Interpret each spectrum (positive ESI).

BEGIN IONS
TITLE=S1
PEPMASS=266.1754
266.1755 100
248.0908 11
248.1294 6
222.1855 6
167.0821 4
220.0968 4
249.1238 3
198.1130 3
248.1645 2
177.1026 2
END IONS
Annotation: Tentative composition C15H24NO3+. This scan alone may not settle the call. Retention 119 s.

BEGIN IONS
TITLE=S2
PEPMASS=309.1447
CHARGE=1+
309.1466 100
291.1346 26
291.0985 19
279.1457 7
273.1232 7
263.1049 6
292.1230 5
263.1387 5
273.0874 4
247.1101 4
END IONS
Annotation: Composition C15H21N2O5+; not identified further. Retention 121 s.

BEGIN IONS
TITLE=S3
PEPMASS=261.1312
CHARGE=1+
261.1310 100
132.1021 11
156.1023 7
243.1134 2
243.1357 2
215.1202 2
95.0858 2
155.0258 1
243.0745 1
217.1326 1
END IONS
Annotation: Composition C10H22NaO6+; not identified further. Another ion of the same compound would help confirm this. Retention 126 s.

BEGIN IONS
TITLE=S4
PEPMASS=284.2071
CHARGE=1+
239.1493 100 C10H23O6+ (loss of C2H7N)
89.0599 58 C4H9O2+ (loss of C8H21NO4)
133.0861 55 C6H13O3+ (loss of C6H17NO3)
177.1124 8
266.1015 6
266.1754 6
151.0966 5 C6H15O4+ (loss of C6H15NO2)
267.1339 5
195.1234 4 C8H19O5+ (loss of C4H11NO)
END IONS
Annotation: [M+NH4]+ of C12H26O6; best candidate, uncertain: 3,6,9,12,15-Pentaoxaheptadecan-1-ol, CCOCCOCCOCCOCCOCCO. Class: Organooxygen compounds. Retention 129 s.
Candidates for C12H26O6 [M+NH4]+, with the chance of each: 3,6,9,12,15-Pentaoxaheptadecan-1-ol, CCOCCOCCOCCOCCOCCO 0.53 | none of these 0.47

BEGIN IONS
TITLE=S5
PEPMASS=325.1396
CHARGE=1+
325.1405 100 precursor
307.1297 49 C15H19N2O5+ (loss of H2O)
308.1150 16
307.0920 13
279.1342 13 C14H19N2O4+ (loss of CH2O2)
289.1176 12
81.0337 11 C5H5O+
195.9620 10
261.1227 9
262.1068 8 C14H16NO4+ (loss of CH5NO2)
END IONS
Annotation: Ion C15H21N2O6+, likely [M+H]+ of C15H20N2O6; structure open. Retention 130 s.

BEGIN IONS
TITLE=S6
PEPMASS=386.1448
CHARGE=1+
351.1104 100
369.1239 80
333.0978 66 C17H17O7+ (loss of 2 H2O + NH3)
305.1032 55 C16H17O6+ (loss of CH7NO3)
323.1155 40
287.0918 39 C16H15O5+ (loss of CH9NO4)
259.0962 32 C15H15O4+ (loss of C2H9NO5)
351.0713 31
99.0441 29 C5H7O2+
333.1337 29
END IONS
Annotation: Ion C17H24NO9+, likely [M+NH4]+ of C17H20O9; structure open. Retention 132 s.

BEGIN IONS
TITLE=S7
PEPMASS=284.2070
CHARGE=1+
239.1493 100 C10H23O6+ (loss of C2H7N)
89.0599 58 C4H9O2+ (loss of C8H21NO4)
133.0861 52 C6H13O3+ (loss of C6H17NO3)
177.1124 8
266.1755 6
151.0966 5 C6H15O4+ (loss of C6H15NO2)
267.1339 4
266.1028 4
END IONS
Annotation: [M+NH4]+ of C12H26O6; best candidate, uncertain: 3,6,9,12,15-Pentaoxaheptadecan-1-ol, CCOCCOCCOCCOCCOCCO. Class: Organooxygen compounds. Retention 135 s.
Candidates for C12H26O6 [M+NH4]+, with the chance of each: 3,6,9,12,15-Pentaoxaheptadecan-1-ol, CCOCCOCCOCCOCCOCCO 0.53 | none of these 0.47

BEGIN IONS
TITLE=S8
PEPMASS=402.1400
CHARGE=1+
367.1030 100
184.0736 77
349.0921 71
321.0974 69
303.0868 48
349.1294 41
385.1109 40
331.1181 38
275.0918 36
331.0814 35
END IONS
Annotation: Neutral losses: H2O + NH3 to 367.1030. Tentative formulas, best first: C17H24NO10+ 0.73. Assuming C17H24NO10+: fragments: 367.1030 C17H19O9+, 349.0921 C17H17O8+, 331.0814 C17H15O7+, 321.0974 C16H17O7+, 303.0868 C16H15O6+, 275.0918 C15H15O5+. Retention 137 s.

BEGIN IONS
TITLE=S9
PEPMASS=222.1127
222.1119 100 precursor
204.1012 56 C12H14NO2+ (loss of H2O)
176.1073 40 C11H14NO+ (loss of CH2O2)
105.0700 32 C8H9+ (loss of C4H7NO3)
204.1204 12
147.0680 6 C9H9NO+•
91.0544 6 C7H7+ (loss of C5H9NO3)
204.0653 5
194.1177 5 C11H16NO2+ (loss of CO)
161.0840 4
END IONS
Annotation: Ion C12H16NO3+, likely [M+H]+ of C12H15NO3; structure open. Retention 137 s.

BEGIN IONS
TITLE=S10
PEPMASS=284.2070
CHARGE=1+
239.1499 100 C10H23O6+ (loss of C2H7N)
89.0599 87 C4H9O2+ (loss of C8H21NO4)
103.0391 83 C4H7O3+ (loss of C8H23NO3)
133.0861 74 C6H13O3+ (loss of C6H17NO3)
266.1029 49
221.1021 46
267.1345 38
266.1753 31
220.0971 25
87.0443 25 C4H7O2+ (loss of C8H23NO4)
END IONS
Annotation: Ion C12H30NO6+, likely [M+NH4]+ of C12H26O6; structure open. Retention 147 s.

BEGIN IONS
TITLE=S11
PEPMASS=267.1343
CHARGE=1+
267.1347 100 precursor
249.1241 37 C13H17N2O3+ (loss of H2O)
250.1074 17 C13H16NO4+ (loss of NH3)
235.1083 14 C12H15N2O3+ (loss of CH4O)
249.0902 11
221.1298 8
166.0863 8 C9H12NO2+ (loss of C4H7NO2)
207.0776 8 C10H11N2O3+ (loss of C3H8O)
231.1150 8
222.1125 7 C12H16NO3+ (loss of CH3NO)
END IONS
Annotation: Ion C13H19N2O4+, likely [M+H]+ of C13H18N2O4; structure open. Retention 148 s.

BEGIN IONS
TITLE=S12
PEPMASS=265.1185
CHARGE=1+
265.1190 100 precursor
247.1080 56 C13H15N2O3+ (loss of H2O)
247.1441 23
229.0980 21 C13H13N2O2+ (loss of 2 H2O)
219.1146 8
248.0914 7 C13H14NO4+ (loss of NH3)
203.1185 6 C12H15N2O+ (loss of CH2O3)
221.1284 4 C12H17N2O2+ (loss of CO2)
220.0962 4 C12H14NO3+ (loss of CH3NO)
247.0741 3
END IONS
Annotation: Ion C13H17N2O4+, likely [M+H]+ of C13H16N2O4; structure open. Retention 149 s.

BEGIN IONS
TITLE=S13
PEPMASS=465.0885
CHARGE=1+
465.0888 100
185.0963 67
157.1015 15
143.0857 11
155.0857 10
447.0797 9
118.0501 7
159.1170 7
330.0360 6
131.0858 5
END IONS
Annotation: Fragments with one fitting formula: 159.1170 C12H15+, 157.1015 C12H13+, 155.0857 C12H11+, 143.0857 C11H11+, 131.0858 C10H11+, 118.0501 C4H8NO3+. Tentative formulas, best first: C21H22ClN2O6S+ 0.15. Retention 150 s.

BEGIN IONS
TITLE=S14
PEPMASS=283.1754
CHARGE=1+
89.0599 100 C4H9O2+ (loss of C8H18O5)
133.0861 45 C6H13O3+ (loss of C6H14O4)
265.1188 9
177.1129 8 C8H17O4+ (loss of C4H10O3)
266.1027 8
220.0972 4
END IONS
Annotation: Likely Hexaethylene glycol, OCCOCCOCCOCCOCCOCCO (C12H26O7, [M+H]+). Class: Organooxygen compounds. Retention 151 s.
Candidates for C12H26O7 [M+H]+, with the chance of each: Hexaethylene glycol, OCCOCCOCCOCCOCCOCCO 0.83 | none of these 0.17

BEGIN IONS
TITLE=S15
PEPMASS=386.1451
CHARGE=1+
351.1095 100
369.1209 79
333.0977 66 C17H17O7+ (loss of 2 H2O + NH3)
305.1025 62 C16H17O6+ (loss of CH7NO3)
333.1341 36
323.1148 36
287.0920 35 C16H15O5+ (loss of CH9NO4)
259.0968 33 C15H15O4+ (loss of C2H9NO5)
287.1278 30
315.1234 25
END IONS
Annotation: Ion C17H24NO9+, likely [M+NH4]+ of C17H20O9; structure open. Retention 152 s.

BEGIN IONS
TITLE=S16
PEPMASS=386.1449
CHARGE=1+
351.1092 100
369.1195 69 C17H21O9+ (loss of NH3)
333.0975 68 C17H17O7+ (loss of 2 H2O + NH3)
305.1028 56 C16H17O6+ (loss of CH7NO3)
333.1341 44
287.0919 38 C16H15O5+ (loss of CH9NO4)
323.1145 37
259.0972 32 C15H15O4+ (loss of C2H9NO5)
351.1451 29
287.1279 28
END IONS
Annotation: Ion C17H24NO9+, likely [M+NH4]+ of C17H20O9; structure open. Retention 158 s.

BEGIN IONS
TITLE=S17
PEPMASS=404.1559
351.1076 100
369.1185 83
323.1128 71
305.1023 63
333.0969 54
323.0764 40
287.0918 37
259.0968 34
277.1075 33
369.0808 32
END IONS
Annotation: Neutral losses: H2O + NH3 to 369.1185. Tentative formulas, best first: C17H26NO10+ 0.66. The first would be C17H22O10 as [M+NH4]+. Assuming C17H26NO10+: peaks explained: 369.1185 C17H21O9+, 351.1076 C17H19O8+, 333.0969 C17H17O7+, 323.1128 C16H19O7+, 323.0764 C15H15O8+, 305.1023 C16H17O6+, 287.0918 C16H15O5+, 277.1075 C15H17O5+, 259.0968 C15H15O4+. Retention 158 s.

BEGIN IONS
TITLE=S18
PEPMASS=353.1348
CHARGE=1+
335.1237 100 C16H19N2O6+ (loss of H2O)
353.1337 78 precursor
317.1118 33
336.1059 28
335.1610 28
307.1288 25 C15H19N2O5+ (loss of CH2O2)
219.1147 21
289.1166 18 C12H19NO7+•
164.0705 17 C9H10NO2+ (loss of C7H11NO5)
293.1130 16 C14H17N2O5+ (loss of C2H4O2)
END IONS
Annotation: Tentative composition C16H21N2O7+. Retention 160 s.

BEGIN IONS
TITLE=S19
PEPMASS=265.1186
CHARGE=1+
265.1189 100 precursor
247.1080 71 C13H15N2O3+ (loss of H2O)
229.0977 42 C13H13N2O2+ (loss of 2 H2O)
247.1444 38
219.1496 8
219.1151 5
203.1186 5 C12H15N2O+ (loss of CH2O3)
120.0809 5 C8H10N+ (loss of C5H7NO4)
229.1315 4
248.0916 4 C13H14NO4+ (loss of NH3)
END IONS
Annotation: Ion C13H17N2O4+, likely [M+H]+ of C13H16N2O4; structure open. Retention 160 s.

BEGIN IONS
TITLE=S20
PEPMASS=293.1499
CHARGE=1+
293.1507 100 precursor
275.1394 23 C15H19N2O3+ (loss of H2O)
275.1028 9
247.1444 6 C14H19N2O2+ (loss of CH2O2)
261.1242 5 C14H17N2O3+ (loss of CH4O)
247.1078 5 C13H15N2O3+ (loss of C2H6O)
231.1496 5 C14H19N2O+ (loss of CH2O3)
165.0912 4 C10H13O2+ (loss of C5H8N2O2)
276.1237 3 C15H18NO4+ (loss of NH3)
157.0861 3 C8H13O3+ (loss of C7H8N2O)
END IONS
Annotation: Ion C15H21N2O4+, likely [M+H]+ of C15H20N2O4; structure open. This scan alone may not settle the call. Retention 161 s.

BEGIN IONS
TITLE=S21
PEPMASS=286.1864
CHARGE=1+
87.0443 100 C4H7O2+ (loss of C7H21NO5)
151.0967 100 C6H15O4+ (loss of C5H13NO3)
163.0968 90
89.0599 52 C4H9O2+ (loss of C7H19NO5)
251.0909 23
269.1039 21
268.1184 20
103.0755 15 C5H11O2+ (loss of C6H17NO5)
133.0861 13 C6H13O3+ (loss of C5H15NO4)
205.0866 12
END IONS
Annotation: Ion C11H28NO7+, likely [M+NH4]+ of C11H24O7; structure open. This scan alone may not settle the call. Retention 161 s.
Candidates for C11H24O7 [M+NH4]+, with the chance of each: COC(O)COCCOCCOCCOCCO 0.19 | none of these 0.81

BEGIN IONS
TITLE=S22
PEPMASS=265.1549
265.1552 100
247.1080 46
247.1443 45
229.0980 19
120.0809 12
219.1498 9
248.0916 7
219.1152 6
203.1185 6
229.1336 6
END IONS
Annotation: Composition C14H21N2O3+; not identified further. Retention 162 s.

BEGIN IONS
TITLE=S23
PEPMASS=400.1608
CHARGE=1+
365.1251 100
347.1134 81 C18H19O7+ (loss of 2 H2O + NH3)
319.1186 64 C17H19O6+ (loss of CH7NO3)
383.1369 60
365.0868 55
301.1076 52 C17H17O5+ (loss of CH9NO4)
319.0816 39 C16H15O7+ (loss of C2H11NO2)
329.1024 38 C18H17O6+ (loss of H9NO3)
273.1125 33 C16H17O4+ (loss of C2H9NO5)
347.0759 30
END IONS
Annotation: Ion C18H26NO9+, likely [M+NH4]+ of C18H22O9; structure open. Retention 162 s.

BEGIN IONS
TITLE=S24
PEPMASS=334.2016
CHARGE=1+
334.2019 100 precursor
316.1294 12
281.1021 5
299.1123 4
272.1647 4 C17H22NO2+ (loss of C2H6O2)
306.2068 4 C18H28NO3+ (loss of CO)
290.1756 3 C17H24NO3+ (loss of C2H4O)
235.0974 3 C13H15O4+ (loss of C6H13N)
253.1080 3
263.0919 2
END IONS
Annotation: Tentative composition C19H28NO4+. This scan alone may not settle the call. Retention 164 s.

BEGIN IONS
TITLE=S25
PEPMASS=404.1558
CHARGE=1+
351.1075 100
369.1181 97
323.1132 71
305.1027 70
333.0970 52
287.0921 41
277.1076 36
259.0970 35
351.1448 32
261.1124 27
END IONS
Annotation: Neutral losses: H2O + NH3 to 369.1181. Tentative formulas, best first: C17H26NO10+ 0.84. The first would be C17H22O10 as [M+NH4]+. Assuming C17H26NO10+: assigned ions: 369.1181 C17H21O9+, 351.1075 C17H19O8+, 333.0970 C17H17O7+, 323.1132 C16H19O7+, 305.1027 C16H17O6+, 287.0921 C16H15O5+, 277.1076 C15H17O5+, 261.1124 C15H17O4+, 259.0970 C15H15O4+. Retention 165 s.

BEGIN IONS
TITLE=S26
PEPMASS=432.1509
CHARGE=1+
397.1105 100
379.1022 100 C18H19O9+ (loss of 2 H2O + NH3)
333.0966 78 C17H17O7+ (loss of CH9NO4)
351.1076 72 C17H19O8+ (loss of CH7NO3)
379.1407 56
361.1294 50
361.0910 50
333.1339 50
305.1021 42 C16H17O6+ (loss of C2H9NO5)
287.0918 39 C16H15O5+ (loss of C2H11NO6)
END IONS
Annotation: Ion C18H26NO11+, likely [M+NH4]+ of C18H22O11; structure open. Retention 169 s.

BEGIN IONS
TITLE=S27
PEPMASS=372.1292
337.1295 100
337.0925 88 C16H17O8+ (loss of H2O + NH3)
319.1183 85
291.1231 53
355.1414 52
273.1124 51
355.1035 46 C16H19O9+ (loss of NH3)
291.0869 46 C15H15O6+ (loss of CH7NO3)
309.0980 41 C15H17O7+ (loss of CH5NO2)
319.0818 40 C16H15O7+ (loss of 2 H2O + NH3)
END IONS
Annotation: Composition C16H22NO9+; not identified further. Retention 172 s.

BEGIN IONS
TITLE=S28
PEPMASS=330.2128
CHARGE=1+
87.0443 100 C4H7O2+
89.0599 63 C4H9O2+
133.0861 41 C6H13O3+ (loss of C7H19NO5)
131.0705 34 C6H11O3+ (loss of C7H21NO5)
330.2119 30 precursor
175.0969 24 C8H15O4+ (loss of C5H17NO4)
163.0968 21 C7H15O4+ (loss of C6H17NO4)
207.1229 21
195.1230 19 C8H19O5+ (loss of C5H13NO3)
239.1493 18 C10H23O6+ (loss of C3H9NO2)
END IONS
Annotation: Ion C13H32NO8+, likely [M+NH4]+ of C13H28O8; structure open. Class: Organooxygen compounds. Retention 173 s.
Candidates for C13H28O8 [M+NH4]+, with the chance of each: OCCOCCOCCOCCOCCOCC(O)CO 0.06 | COC(O)COCCOCCOCCOCCOCCO 0.05 | none of these 0.89

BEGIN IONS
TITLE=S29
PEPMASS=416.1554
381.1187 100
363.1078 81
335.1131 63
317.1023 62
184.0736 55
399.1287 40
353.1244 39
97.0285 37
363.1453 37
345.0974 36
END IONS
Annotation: Neutral losses: NH3 to 399.1287, H2O + NH3 to 381.1187. Tentative formulas, best first: C18H26NO10+ 0.90. The first would be C18H22O10 as [M+NH4]+. Assuming C18H26NO10+: peaks explained: 399.1287 C18H23O10+, 381.1187 C18H21O9+, 363.1078 C18H19O8+, 353.1244 C17H21O8+, 345.0974 C18H17O7+, 335.1131 C17H19O7+, 317.1023 C17H17O6+, 97.0285 C5H5O2+. Retention 173 s.

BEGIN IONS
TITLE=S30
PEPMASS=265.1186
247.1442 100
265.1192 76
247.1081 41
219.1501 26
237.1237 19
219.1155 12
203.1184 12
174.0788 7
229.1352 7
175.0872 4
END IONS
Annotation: Composition C13H17N2O4+; not identified further. Retention 174 s.

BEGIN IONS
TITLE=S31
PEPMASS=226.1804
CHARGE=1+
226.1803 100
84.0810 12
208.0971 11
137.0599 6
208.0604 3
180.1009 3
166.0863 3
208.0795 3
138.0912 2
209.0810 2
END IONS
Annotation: Tentative composition C13H24NO2+. The call may need more than this one scan. Retention 175 s.

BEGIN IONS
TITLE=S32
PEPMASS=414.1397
379.1030 100 C18H19O9+ (loss of H2O + NH3)
361.1294 83
379.1407 83
361.0914 63 C18H17O8+ (loss of 2 H2O + NH3)
315.1232 61
333.0971 57 C17H17O7+ (loss of CH7NO3)
333.1341 53
397.1057 52
351.1088 46 C17H19O8+ (loss of CH5NO2)
343.1183 43
END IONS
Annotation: Ion C18H24NO10+, likely [M+NH4]+ of C18H20O10; structure open. Retention 177 s.

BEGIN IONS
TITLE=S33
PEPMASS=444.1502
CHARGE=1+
409.1084 100
391.1019 83 C19H19O9+ (loss of 2 H2O + NH3)
363.1078 81 C18H19O8+ (loss of CH7NO3)
391.1407 60
345.0970 56 C18H17O7+ (loss of CH9NO4)
345.1343 46
373.1290 41
327.1232 39
427.1185 38
317.1022 38 C17H17O6+ (loss of C2H9NO5)
END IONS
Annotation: Ion C19H26NO11+, likely [M+NH4]+ of C19H22O11; structure open. Retention 178 s.

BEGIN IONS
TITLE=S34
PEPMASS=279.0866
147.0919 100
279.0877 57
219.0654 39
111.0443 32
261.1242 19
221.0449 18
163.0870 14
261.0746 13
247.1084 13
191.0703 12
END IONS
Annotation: Tentative composition C14H15O6+. Retention 182 s.

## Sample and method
Source given for the study: Ocean Environmental Samples
Instrument: Q Exactive
Run details: method: Q Exactive LC-MS
Dataset: 220420 PlumesBlooms EnvMetabOrbi
Tags: Ocean
